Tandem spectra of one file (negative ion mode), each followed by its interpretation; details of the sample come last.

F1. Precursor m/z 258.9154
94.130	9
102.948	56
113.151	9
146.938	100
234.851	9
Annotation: Likely inorganic or metal-containing ion. (p = 0.65). It comes off at 16.3 min. Energy setting: 30.

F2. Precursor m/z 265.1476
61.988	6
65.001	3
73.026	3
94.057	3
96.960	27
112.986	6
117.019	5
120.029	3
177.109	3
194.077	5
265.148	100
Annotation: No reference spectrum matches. No confident formula. It comes off at 16.3 min. Energy setting: 30.

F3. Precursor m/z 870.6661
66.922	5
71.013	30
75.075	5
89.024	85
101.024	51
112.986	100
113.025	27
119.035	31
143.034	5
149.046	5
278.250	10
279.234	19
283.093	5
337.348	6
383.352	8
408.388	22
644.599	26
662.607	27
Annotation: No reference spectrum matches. No confident formula. Fragments with one fitting formula: 149.046 C5H9O5-, 119.035 C4H7O4-, 113.025 C5H5O3-, 101.024 C4H5O3-, 89.024 C3H5O3-. It comes off at 16.4 min. Energy setting: 30.

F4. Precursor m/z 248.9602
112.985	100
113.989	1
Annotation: Probably not a sample metabolite as such: salt cluster ion, C4O4F6Na-. (p = 0.97). It comes off at 16.4 min. Energy setting: 30.

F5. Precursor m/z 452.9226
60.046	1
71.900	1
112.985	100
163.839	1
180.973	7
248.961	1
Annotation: Probably not a sample metabolite as such: salt cluster ion, C7H7O14Na6-. (p = 0.96). It comes off at 16.5 min. Energy setting: 30.

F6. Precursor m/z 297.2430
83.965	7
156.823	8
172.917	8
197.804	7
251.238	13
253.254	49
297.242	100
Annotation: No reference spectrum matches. No confident formula. It comes off at 16.5 min. Energy setting: 30.

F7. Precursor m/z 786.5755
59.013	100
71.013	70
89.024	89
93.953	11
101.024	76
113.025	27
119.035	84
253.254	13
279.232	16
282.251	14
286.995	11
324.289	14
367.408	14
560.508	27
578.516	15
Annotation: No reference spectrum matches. No confident formula. Fragments with one fitting formula: 119.035 C4H7O4-, 113.025 C5H5O3-, 101.024 C4H5O3-, 89.024 C3H5O3-. It comes off at 16.6 min. Energy setting: 30.

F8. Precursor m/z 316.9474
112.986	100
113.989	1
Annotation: Probably not a sample metabolite as such: salt cluster ion, C5H5O10Na4-. This scan alone may not settle the call. (p = 0.89). It comes off at 16.6 min. Energy setting: 30.

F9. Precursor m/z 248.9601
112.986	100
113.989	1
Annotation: Probably not a sample metabolite as such: salt cluster ion, C4O4F6Na-. (p = 0.97). It comes off at 16.6 min. Energy setting: 30.

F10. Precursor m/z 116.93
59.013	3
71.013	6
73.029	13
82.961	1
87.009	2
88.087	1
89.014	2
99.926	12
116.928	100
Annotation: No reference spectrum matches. No confident formula. It comes off at 16.6 min. Energy setting: 30.

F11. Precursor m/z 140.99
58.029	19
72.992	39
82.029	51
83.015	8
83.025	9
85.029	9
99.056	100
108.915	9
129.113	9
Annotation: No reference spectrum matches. No confident formula. It comes off at 16.6 min. Energy setting: 30.

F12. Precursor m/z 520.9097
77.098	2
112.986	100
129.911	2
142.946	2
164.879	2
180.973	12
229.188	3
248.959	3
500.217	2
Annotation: Likely inorganic or metal-containing ion. (p = 0.80). It comes off at 16.7 min. Energy setting: 30.

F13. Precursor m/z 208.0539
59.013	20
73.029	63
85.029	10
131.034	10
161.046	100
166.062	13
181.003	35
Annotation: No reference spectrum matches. No confident formula. It comes off at 16.7 min. Energy setting: 30.

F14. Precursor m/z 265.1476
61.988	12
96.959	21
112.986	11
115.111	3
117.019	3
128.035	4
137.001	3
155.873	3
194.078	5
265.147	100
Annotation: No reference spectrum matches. No confident formula. It comes off at 16.7 min. Energy setting: 30.

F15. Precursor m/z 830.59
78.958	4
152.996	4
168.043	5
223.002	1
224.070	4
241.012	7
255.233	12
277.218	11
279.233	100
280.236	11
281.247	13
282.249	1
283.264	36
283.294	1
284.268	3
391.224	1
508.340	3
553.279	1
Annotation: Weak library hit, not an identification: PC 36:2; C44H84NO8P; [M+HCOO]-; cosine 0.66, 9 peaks. No confident formula. It comes off at 16.7 min. Energy setting: 30.

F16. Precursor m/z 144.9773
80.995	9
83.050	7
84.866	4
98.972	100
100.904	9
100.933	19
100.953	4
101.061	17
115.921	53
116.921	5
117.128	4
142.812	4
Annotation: Likely inorganic or metal-containing ion. (p = 0.65) The spectrum may be mixed. It comes off at 16.8 min. Energy setting: 30.

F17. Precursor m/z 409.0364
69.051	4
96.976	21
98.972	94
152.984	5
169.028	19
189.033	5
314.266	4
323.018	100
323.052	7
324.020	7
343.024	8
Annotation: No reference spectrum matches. No confident formula. It comes off at 16.8 min. Energy setting: 30.

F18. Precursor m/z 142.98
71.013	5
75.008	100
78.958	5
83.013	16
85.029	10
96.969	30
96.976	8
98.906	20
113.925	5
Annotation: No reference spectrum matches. No confident formula. Fragments with one fitting formula: 83.013 C4H3O2-. It comes off at 16.8 min. Energy setting: 30.

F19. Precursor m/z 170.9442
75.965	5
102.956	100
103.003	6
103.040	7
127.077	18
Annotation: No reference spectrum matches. No confident formula. It comes off at 16.8 min. Energy setting: 30.

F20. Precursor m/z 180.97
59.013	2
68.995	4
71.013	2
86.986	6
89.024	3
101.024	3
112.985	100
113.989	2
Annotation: Likely inorganic or metal-containing ion. (p = 0.80). It comes off at 16.8 min. Energy setting: 30.

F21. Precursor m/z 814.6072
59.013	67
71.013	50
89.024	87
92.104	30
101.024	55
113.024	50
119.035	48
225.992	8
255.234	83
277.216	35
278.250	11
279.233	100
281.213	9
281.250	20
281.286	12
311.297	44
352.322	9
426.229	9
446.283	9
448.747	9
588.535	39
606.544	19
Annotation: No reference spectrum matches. No confident formula. Fragments with one fitting formula: 119.035 C4H7O4-, 113.024 C5H5O3-, 101.024 C4H5O3-, 89.024 C3H5O3-, 71.013 C3H3O2-. It comes off at 16.8 min. Energy setting: 30.

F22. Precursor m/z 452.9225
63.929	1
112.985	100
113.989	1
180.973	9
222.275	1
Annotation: Probably not a sample metabolite as such: salt cluster ion, C7H3O10F6Na4-. (p = 0.93). It comes off at 16.8 min. Energy setting: 30.

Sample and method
Source: Zea mays
Instrument: Thermo Q Exactive Orbitrap
Method: negative mode
Treatment: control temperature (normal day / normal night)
Time: 16 days after pollination
Material: Maize kernel
Sample: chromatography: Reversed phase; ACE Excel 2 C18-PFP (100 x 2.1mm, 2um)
Project: 2014 Biotron Experiment Metabolites
Accession: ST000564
